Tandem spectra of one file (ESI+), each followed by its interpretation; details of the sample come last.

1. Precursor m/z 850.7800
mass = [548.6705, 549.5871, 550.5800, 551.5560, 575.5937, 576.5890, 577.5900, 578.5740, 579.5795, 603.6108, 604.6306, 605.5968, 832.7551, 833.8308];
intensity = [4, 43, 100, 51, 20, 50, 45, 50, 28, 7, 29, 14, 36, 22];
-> Tentative composition C53H102NO6+. The selected precursor is its M+2 isotope peak. Elutes at 1668 s.

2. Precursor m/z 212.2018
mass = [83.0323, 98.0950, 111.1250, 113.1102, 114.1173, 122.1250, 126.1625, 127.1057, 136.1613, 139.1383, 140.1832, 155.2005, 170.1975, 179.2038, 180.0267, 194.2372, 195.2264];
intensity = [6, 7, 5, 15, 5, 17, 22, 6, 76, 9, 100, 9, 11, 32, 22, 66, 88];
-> Tentative composition C13H26NO+. Much of the strong signal is not assigned to this ion. Elutes at 1654 s.

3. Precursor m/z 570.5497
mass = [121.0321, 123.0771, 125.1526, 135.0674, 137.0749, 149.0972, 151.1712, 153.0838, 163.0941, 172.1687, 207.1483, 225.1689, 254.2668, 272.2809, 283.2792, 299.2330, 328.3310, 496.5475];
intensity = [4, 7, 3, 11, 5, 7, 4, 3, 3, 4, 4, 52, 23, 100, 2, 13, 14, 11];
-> Low-mass fragments fit 149.0972 C10H13O+, 135.0674 C6H7N4+. Elutes at 1667 s.

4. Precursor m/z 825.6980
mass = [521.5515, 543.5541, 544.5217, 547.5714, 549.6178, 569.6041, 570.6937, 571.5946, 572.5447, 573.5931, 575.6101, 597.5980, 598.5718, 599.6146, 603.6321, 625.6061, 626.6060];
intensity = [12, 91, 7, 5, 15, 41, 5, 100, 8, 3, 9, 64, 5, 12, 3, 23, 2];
label = ["", "C38H71O+", "", "", "", "", "", "", "", "", "", "", "", "", "", "", ""]
-> The ion is C51H94NaO6+. A better scan would help confirm this. Confidence 0.97. Elutes at 1639 s.

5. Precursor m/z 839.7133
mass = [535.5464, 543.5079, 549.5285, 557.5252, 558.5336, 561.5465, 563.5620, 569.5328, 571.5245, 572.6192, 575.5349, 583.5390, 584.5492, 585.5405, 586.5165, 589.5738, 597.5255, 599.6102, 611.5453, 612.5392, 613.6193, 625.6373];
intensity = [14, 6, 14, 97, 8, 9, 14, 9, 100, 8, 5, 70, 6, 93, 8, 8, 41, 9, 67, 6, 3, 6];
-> Tentative composition C52H96NaO6+. This ion alone may not settle the call. Elutes at 1654 s.

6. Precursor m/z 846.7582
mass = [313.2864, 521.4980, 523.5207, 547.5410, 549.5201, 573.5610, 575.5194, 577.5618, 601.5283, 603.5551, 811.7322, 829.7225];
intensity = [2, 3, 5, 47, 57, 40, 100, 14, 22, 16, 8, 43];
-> The ion is C53H100NO6+. A better scan would help confirm this. Elutes at 1647 s.

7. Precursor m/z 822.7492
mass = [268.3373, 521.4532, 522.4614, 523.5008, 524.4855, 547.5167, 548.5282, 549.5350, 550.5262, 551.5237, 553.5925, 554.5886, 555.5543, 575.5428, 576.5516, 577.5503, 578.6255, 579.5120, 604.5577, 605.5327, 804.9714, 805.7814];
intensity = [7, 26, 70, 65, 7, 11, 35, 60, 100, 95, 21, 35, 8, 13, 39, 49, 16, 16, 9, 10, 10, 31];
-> Tentative composition C51H98NO6+. The selected precursor is its M+2 isotope peak. Elutes at 1641 s.

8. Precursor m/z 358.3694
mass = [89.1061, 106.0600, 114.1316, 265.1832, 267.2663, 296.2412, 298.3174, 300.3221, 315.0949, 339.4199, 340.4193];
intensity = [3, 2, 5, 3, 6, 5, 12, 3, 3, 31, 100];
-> Tentative composition C22H48NO2+. Elutes at 1660 s.

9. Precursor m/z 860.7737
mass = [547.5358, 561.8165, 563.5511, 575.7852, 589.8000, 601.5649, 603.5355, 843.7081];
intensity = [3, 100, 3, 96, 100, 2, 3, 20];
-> Tentative composition C54H102NO6+. Much of the strong signal is not assigned to this ion. Elutes at 1653 s.

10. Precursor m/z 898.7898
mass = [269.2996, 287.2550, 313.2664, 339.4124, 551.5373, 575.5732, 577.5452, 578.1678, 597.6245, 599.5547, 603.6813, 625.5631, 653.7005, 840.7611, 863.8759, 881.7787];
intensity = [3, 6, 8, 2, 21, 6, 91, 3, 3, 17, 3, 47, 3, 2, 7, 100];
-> Tentative composition C57H104NO6+. Elutes at 1662 s.

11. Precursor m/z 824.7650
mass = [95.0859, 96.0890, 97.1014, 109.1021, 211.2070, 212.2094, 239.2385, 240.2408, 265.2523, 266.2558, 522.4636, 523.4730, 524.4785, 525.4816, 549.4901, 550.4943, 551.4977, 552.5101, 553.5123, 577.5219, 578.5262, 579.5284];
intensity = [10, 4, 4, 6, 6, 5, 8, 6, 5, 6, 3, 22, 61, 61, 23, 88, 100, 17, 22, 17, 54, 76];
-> Tentative composition C51H100NO6+. The selected precursor is its M+2 isotope peak. Elutes at 1668 s.

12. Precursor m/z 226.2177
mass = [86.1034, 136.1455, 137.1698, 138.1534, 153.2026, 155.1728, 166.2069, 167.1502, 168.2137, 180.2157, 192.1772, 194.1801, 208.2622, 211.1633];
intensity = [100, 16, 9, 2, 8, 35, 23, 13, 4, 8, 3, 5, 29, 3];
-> Tentative composition C14H28NO+. A better scan would help confirm this. Much of the strong signal is not assigned to this ion. Elutes at 1659 s.

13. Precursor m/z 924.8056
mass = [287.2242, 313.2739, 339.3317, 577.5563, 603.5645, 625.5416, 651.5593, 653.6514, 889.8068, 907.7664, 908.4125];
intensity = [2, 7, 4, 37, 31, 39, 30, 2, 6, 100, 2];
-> Tentative composition C59H106NO6+. Elutes at 1661 s.

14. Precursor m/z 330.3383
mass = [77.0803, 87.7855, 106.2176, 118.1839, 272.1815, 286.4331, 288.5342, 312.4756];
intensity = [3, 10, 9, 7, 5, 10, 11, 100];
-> The ion is C20H44NO2+. Much of the strong signal is not assigned to this ion. Elutes at 1664 s.

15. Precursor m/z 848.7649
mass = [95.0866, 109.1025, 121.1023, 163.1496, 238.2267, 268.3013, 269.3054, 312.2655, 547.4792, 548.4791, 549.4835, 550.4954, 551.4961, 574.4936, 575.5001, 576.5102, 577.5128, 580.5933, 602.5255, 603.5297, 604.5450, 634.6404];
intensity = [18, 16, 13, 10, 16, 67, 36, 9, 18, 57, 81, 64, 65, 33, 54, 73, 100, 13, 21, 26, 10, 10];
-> Tentative composition C53H100NO6+. The selected precursor is its M+2 isotope peak. Elutes at 1646 s.

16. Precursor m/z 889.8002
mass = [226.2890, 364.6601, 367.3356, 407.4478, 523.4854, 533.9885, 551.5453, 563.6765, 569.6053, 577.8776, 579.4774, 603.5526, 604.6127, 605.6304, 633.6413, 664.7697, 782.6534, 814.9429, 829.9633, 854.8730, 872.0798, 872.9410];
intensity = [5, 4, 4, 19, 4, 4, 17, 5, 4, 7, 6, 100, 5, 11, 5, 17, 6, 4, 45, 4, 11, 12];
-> The ion is C55H105N2O6+. This ion alone may not settle the call. Elutes at 1668 s.

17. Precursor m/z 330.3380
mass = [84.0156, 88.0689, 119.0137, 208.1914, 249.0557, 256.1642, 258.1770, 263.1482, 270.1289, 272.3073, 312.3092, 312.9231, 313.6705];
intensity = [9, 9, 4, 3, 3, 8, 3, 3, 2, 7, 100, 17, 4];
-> Tentative composition C20H44NO2+. Much of the strong signal is not assigned to this ion. Elutes at 1647 s.

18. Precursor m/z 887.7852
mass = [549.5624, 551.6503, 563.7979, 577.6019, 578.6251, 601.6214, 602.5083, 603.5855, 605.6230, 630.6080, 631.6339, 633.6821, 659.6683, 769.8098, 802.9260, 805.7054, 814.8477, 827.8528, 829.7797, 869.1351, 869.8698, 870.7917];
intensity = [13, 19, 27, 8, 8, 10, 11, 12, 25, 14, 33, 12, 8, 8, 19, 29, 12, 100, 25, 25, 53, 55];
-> Tentative composition C55H103N2O6+. This ion alone may not settle the call. Elutes at 1645 s.

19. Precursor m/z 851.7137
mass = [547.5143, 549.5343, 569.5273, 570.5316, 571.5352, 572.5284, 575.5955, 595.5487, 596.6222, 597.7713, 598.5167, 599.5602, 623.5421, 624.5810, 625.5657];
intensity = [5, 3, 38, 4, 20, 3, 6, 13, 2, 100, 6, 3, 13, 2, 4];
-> The ion is C53H96NaO6+. A better scan would help confirm this. Elutes at 1643 s.

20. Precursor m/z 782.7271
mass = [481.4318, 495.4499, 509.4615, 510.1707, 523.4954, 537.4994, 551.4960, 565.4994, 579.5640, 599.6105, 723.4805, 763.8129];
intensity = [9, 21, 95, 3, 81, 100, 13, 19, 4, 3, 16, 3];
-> The ion is C48H96NO6+. Elutes at 1657 s.

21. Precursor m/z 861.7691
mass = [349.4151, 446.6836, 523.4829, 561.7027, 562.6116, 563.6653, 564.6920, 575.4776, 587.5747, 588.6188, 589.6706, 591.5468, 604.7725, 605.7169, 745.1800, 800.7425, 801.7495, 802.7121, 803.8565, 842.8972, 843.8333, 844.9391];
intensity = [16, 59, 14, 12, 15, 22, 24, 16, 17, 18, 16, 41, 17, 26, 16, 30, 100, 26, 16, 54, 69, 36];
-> The ion is C53H101N2O6+. This ion alone may not settle the call. Elutes at 1640 s.

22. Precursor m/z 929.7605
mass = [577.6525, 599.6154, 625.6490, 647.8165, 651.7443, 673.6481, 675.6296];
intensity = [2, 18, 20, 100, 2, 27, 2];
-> The ion is C59H102NaO6+. A better scan would help confirm this. Elutes at 1663 s.

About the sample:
Organism: Homo sapiens
Acquired on: LTQ Orbitrap Velos
Preparation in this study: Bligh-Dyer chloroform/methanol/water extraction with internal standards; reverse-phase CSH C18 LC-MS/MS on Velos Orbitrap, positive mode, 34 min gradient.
This injection: material: cells; strain: HEK293T; time: 48 h; treatment: viral protein NSP6 plasmid
Project: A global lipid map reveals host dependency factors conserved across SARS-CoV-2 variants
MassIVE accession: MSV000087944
